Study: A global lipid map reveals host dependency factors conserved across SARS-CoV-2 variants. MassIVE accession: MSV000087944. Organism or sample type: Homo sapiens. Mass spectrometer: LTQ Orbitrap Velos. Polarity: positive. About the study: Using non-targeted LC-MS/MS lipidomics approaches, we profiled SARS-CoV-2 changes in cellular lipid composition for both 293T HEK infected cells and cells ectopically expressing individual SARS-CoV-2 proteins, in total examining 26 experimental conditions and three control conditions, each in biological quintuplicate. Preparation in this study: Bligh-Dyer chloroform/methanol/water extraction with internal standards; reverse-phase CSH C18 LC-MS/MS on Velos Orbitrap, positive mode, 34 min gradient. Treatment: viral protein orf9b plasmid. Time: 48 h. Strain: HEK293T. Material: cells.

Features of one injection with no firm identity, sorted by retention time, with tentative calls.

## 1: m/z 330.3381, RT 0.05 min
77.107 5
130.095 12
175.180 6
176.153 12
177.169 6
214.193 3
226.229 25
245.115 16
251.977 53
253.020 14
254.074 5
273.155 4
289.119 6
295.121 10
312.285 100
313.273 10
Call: Tentative composition C20H44NO2+. Much of the strong signal is not assigned to this ion.

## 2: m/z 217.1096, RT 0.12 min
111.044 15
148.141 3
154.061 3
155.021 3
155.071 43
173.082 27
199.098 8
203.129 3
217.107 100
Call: Neutral losses: H2O to 199.098. Fragments with one fitting formula: 173.082 C8H13O4+, 155.071 C8H11O3+.

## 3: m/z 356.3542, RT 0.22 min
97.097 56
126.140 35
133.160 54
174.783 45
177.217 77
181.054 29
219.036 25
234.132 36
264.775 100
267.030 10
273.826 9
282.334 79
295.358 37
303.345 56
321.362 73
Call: Tentative composition C22H46NO2+. Much of the strong signal is not assigned to this ion.

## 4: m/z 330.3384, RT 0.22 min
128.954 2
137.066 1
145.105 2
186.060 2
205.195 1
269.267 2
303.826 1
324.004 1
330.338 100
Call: The ion is C20H44NO2+. This scan alone may not settle the call.

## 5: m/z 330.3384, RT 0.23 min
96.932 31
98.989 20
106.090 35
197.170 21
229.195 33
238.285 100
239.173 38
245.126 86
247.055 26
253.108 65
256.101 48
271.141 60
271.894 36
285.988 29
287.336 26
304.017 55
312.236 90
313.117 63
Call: Tentative composition C20H44NO2+. Much of the strong signal is not assigned to this ion.

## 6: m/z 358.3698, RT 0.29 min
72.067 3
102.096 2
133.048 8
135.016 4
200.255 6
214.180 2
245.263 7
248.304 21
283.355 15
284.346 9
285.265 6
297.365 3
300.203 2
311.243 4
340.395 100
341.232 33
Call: Tentative composition C22H48NO2+. Much of the strong signal is not assigned to this ion.

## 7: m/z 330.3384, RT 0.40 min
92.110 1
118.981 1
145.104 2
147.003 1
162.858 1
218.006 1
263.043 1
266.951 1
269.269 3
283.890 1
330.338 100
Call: Tentative composition C20H44NO2+.

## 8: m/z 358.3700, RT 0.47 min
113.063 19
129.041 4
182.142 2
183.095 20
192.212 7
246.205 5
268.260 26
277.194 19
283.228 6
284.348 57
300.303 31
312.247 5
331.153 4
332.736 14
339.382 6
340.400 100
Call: Tentative composition C22H48NO2+. This scan alone may not settle the call. Much of the strong signal is not assigned to this ion.

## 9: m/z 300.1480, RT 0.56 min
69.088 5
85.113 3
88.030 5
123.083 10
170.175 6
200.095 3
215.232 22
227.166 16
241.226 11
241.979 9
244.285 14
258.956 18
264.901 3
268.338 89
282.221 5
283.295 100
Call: Tentative composition C14H23ClN3O2+. This scan alone may not settle the call. Much of the strong signal is not assigned to this ion.

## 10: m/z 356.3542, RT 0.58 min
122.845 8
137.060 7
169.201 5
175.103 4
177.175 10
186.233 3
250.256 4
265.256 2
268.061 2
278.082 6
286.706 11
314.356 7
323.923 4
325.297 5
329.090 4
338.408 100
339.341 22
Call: Tentative composition C22H46NO2+. Much of the strong signal is not assigned to this ion.

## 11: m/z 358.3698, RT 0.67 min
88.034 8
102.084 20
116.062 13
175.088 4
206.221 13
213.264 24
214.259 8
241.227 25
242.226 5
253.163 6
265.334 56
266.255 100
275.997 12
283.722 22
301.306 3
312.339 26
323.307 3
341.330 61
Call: Tentative composition C22H48NO2+.

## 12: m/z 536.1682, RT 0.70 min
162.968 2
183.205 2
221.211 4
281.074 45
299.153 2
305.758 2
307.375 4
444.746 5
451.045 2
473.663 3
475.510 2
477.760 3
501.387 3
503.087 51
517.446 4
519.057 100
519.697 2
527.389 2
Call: Reads as siloxane background ion. This scan alone may not settle the call. Estimated probability 0.93.

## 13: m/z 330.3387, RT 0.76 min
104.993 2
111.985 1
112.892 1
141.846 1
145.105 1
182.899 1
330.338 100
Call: Tentative composition C20H44NO2+. This scan alone may not settle the call.

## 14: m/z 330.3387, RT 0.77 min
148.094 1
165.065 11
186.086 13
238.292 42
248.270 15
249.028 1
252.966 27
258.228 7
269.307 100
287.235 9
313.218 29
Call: Tentative composition C20H44NO2+. This scan alone may not settle the call. Much of the strong signal is not assigned to this ion.

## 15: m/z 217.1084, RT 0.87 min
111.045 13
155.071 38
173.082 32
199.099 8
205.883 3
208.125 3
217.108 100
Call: Tentative formulas, best first: C10H17O5+ (score 0.90, explains 71%). Top candidate: [M+H]+ of C10H16O5. Neutral losses: H2O to 199.099. Fragments with one fitting formula: 173.082 C8H13O4+, 155.071 C8H11O3+, 111.045 C6H7O2+.
